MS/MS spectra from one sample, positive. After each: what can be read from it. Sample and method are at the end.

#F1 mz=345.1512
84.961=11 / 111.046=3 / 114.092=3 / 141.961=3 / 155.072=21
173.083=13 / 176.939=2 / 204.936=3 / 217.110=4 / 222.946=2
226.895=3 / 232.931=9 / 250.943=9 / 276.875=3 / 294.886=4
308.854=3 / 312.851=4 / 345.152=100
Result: The ion is C14H26NaO8+. Another ion of the same compound would help confirm this. Retention time: 663 s.

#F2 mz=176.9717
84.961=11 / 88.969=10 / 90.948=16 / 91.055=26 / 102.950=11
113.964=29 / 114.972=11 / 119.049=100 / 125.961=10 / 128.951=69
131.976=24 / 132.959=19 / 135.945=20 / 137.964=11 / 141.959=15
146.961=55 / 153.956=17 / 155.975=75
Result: Reads as inorganic or metal-containing ion. Estimated probability 0.80. Retention time: 665 s.

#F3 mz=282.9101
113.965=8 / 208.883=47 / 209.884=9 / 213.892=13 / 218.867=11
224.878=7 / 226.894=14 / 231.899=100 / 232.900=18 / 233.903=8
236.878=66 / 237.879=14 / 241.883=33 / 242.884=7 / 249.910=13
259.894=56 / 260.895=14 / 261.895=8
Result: Reads as inorganic or metal-containing ion. Estimated probability 0.80. Retention time: 663 s.

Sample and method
Source: Homo sapiens
Acquired on: Q Exactive
Study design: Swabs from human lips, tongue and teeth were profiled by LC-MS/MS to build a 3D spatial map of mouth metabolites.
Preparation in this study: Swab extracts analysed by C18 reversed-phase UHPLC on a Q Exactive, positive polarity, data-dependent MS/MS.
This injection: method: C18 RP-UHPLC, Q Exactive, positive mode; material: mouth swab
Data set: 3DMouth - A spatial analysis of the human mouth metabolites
